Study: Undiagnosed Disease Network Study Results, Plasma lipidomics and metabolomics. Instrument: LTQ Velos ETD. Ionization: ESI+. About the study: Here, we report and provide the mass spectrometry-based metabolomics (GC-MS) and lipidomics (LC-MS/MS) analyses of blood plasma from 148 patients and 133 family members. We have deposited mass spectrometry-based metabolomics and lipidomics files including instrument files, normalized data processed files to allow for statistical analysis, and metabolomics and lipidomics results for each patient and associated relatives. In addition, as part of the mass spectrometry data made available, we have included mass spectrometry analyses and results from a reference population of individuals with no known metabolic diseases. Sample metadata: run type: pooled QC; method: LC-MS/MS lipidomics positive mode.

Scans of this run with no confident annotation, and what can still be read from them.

{"title": "F1", "selected_ion_mz": 504.3227, "charge": "1+", "rt_seconds": 361, "mz": [375.1718, 431.2344, 487.2969, 319.1092], "intensity": [100, 69, 21, 5], "label": ["C21H28O4P+", "C25H36O4P+ loss of C4H11N", "C29H44O4P+ loss of NH3", "C17H20O4P+"]}
Interpretation: Best ion formula, uncertain: C29H47NO4P+. Estimated probability 0.59.
Ranked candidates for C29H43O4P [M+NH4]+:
CC(C)(C)c1cc2c(c(C(C)(C)C)c1)OP(=O)(O)Oc1c(cc(C(C)(C)C)cc1C(C)(C)C)C2 (47%)
other (53%)

{"title": "F2", "selected_ion_mz": 487.2960, "charge": "1+", "rt_seconds": 361, "mz": [375.1719, 319.1092, 431.2345], "intensity": [100, 18, 14], "label": ["C21H28O4P+", "C17H20O4P+", "C25H36O4P+ loss of C4H8"]}
Interpretation: [M+H]+ of C29H43O4P; best candidate, uncertain: CC(C)(C)c1cc2c(c(C(C)(C)C)c1)OP(=O)(O)Oc1c(cc(C(C)(C)C)cc1C(C)(C)C)C2. Estimated probability 0.54.
Ranked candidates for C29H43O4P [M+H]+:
CC(C)(C)c1cc2c(c(C(C)(C)C)c1)OP(=O)(O)Oc1c(cc(C(C)(C)C)cc1C(C)(C)C)C2 (54%)
CC(C)(C)c1ccc2c(C(C)(C)C)c1Cc1c(C(C)(C)C)ccc(c1C(C)(C)C)OP(=O)(O)O2 (4%)
COP1(=O)Oc2c(cc(C(C)(C)C)cc2C(C)(C)C)-c2cc(C(C)(C)C)cc(C(C)(C)C)c2O1 (4%)
CC(C)(C)c1cc2c(c(C(C)(C)C)c1)Cc1c(cc(C(C)(C)C)cc1C(C)(C)C)OP(=O)(O)O2 (4%)
other (34%)

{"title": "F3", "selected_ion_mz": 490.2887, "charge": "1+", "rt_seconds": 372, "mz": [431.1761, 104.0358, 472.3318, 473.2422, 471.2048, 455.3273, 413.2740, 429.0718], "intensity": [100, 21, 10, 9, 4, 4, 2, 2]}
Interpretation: The ion is C22H46NNaO7P+. A better scan would help confirm this. Much of the strong signal is not assigned to this ion.

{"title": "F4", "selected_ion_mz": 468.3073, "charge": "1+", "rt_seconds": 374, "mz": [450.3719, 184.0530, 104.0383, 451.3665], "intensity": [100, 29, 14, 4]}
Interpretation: The ion is C22H47NO7P+. A better scan would help confirm this. Much of the strong signal is not assigned to this ion.

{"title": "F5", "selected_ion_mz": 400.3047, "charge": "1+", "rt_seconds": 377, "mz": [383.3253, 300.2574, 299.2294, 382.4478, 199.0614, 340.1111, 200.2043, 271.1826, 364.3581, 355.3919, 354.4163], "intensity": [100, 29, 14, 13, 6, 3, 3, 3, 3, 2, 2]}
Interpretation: Best ion formula, uncertain: C22H42NO5+. A better scan would help confirm this. Much of the strong signal is not assigned to this ion.

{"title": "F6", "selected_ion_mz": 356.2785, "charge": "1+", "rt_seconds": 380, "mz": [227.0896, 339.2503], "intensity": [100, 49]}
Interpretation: Best ion formula, uncertain: C20H38NO4+. Much of the strong signal is not assigned to this ion.

{"title": "F7", "selected_ion_mz": 678.4771, "charge": "1+", "rt_seconds": 381, "mz": [133.0860, 291.2319, 247.2058, 165.0911, 177.1122, 121.0647, 147.0806, 209.1173, 273.2215, 131.0705, 149.0961, 191.1066, 163.1118, 335.2585], "intensity": [100, 87, 63, 26, 25, 21, 15, 11, 9, 8, 8, 6, 5, 5], "label": ["C6H13O3+", "C19H31O2+", "C17H27O+", "C10H13O2+", "C8H17O4+", "C8H9O+", "C10H11O+", "C12H17O3+", "C19H29O+", "C6H11O3+", "C10H13O+", "C12H15O2+", "C11H15O+", "C21H35O3+"]}
Interpretation: [M+NH4]+ of C35H64O11; a weak lead is CCCCCCCCCc1ccc(OCCOCCOCCOCCOCCOCCOCCOCCOCCOCCO)cc1 or something close to it. Class: Phenol ethers. Estimated probability 0.53.
Ranked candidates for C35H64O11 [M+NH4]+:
CCCCCCCCCc1ccc(OCCOCCOCCOCCOCCOCCOCCOCCOCCOCCO)cc1 (34%)
CC(C)CC(C)CC(C)c1ccc(OCCOCCOCCOCCOCCOCCOCCOCCOCCOCCO)cc1 (6%)
CCC(C)CCC(CC)c1ccc(OCCOCCOCCOCCOCCOCCOCCOCCOCCOCCO)cc1 (6%)
CCCCCCC(C)(C)c1ccc(OCCOCCOCCOCCOCCOCCOCCOCCOCCOCCO)cc1 (4%)
CC(C)CCCCCCc1ccc(OCCOCCOCCOCCOCCOCCOCCOCCOCCOCCO)cc1 (3%)
other (47%)

{"title": "F8", "selected_ion_mz": 634.4506, "charge": "1+", "rt_seconds": 385, "mz": [133.0859, 291.2319, 247.2057, 165.0911, 177.1121, 121.0647, 147.0805, 209.1172, 273.2212, 149.0961, 131.0703, 191.1066, 335.2576, 163.1119], "intensity": [100, 87, 58, 28, 24, 24, 13, 13, 8, 6, 6, 5, 5, 4], "label": ["C6H13O3+", "C19H31O2+", "C17H27O+", "C10H13O2+", "C8H17O4+", "C8H9O+", "C10H11O+", "C12H17O3+", "C19H29O+", "C10H13O+", "C6H11O3+", "C12H15O2+", "C21H35O3+", "C11H15O+"]}
Interpretation: [M+NH4]+ of C33H60O10; best candidate, uncertain: Nonoxynol-9, CCCCCCCCCc1ccc(OCCOCCOCCOCCOCCOCCOCCOCCOCCO)cc1. Class: Phenol ethers. Estimated probability 0.52.
Ranked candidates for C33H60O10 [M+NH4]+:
Nonoxynol-9, CCCCCCCCCc1ccc(OCCOCCOCCOCCOCCOCCOCCOCCOCCO)cc1 (52%)
CCC(C)CCC(CC)c1ccc(OCCOCCOCCOCCOCCOCCOCCOCCOCCO)cc1 (7%)
CCC(C)CC(C)(CC)c1ccc(OCCOCCOCCOCCOCCOCCOCCOCCOCCO)cc1 (6%)
CCCCCCC(C)(C)c1ccc(OCCOCCOCCOCCOCCOCCOCCOCCOCCO)cc1 (5%)
other (30%)

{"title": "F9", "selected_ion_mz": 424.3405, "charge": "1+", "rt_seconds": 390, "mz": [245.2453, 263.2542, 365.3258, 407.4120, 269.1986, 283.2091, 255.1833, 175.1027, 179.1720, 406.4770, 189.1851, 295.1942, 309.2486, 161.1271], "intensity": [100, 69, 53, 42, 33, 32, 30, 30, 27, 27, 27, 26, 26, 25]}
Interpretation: Best ion formula, uncertain: C25H46NO4+. A better scan would help confirm this.

{"title": "F10", "selected_ion_mz": 512.3336, "charge": "1+", "rt_seconds": 393, "mz": [184.0735, 104.1069, 512.3344, 494.3246, 258.1104, 329.2688], "intensity": [100, 67, 49, 13, 4, 3], "label": ["C5H15NO4P+", "C5H14NO+", "C24H51NO8P+ precursor", "C24H49NO7P+ loss of H2O", "C8H21NO6P+", ""]}
Interpretation: Tentatively the lipid LPC 16:0;O (C24H50NO8P, [M+H]+). Estimated probability 0.97.

{"title": "F11", "selected_ion_mz": 566.3200, "charge": "1+", "rt_seconds": 395, "mz": [507.2482, 104.1069, 146.9819, 383.2557, 566.3221, 361.2738, 463.2220], "intensity": [100, 37, 10, 3, 3, 2, 2], "label": ["C25H41NaO7P+ loss of C3H9N", "C5H14NO+", "C2H5NaO4P+", "", "C28H50NNaO7P+ precursor", "", ""]}
Interpretation: Probably LPC 20:4, C28H50NO7P, as [M+Na]+. Estimated probability 0.89.

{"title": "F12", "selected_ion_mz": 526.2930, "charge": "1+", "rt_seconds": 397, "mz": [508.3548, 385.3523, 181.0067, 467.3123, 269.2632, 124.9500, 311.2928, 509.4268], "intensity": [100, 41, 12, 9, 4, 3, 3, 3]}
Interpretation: The ion is C27H45NO7P+. A better scan would help confirm this. Much of the strong signal is not assigned to this ion.

{"title": "F13", "selected_ion_mz": 1039.6699, "charge": "1+", "rt_seconds": 404, "mz": [184.0736, 520.3408, 104.1070, 521.3435, 502.3304, 503.3339, 185.0772, 258.1107, 125.0000, 522.3460, 337.2745, 105.1102], "intensity": [100, 80, 57, 21, 17, 5, 5, 4, 3, 3, 3, 3], "label": ["C5H15NO4P+", "", "C5H14NO+", "", "", "", "", "", "", "", "", ""]}
Interpretation: Best ion formula, uncertain: C52H101N2O14P2+. Class: Glycerophospholipids. Estimated probability 0.84.

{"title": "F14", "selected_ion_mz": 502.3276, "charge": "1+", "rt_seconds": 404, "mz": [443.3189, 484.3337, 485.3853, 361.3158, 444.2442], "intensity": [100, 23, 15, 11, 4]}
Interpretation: Best ion formula, uncertain: C26H49NO6P+. A better scan would help confirm this.

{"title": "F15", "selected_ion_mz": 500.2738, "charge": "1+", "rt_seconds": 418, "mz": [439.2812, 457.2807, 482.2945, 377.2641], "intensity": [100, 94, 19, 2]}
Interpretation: The ion is C23H44NNaO7P+. A better scan would help confirm this. Much of the strong signal is not assigned to this ion.
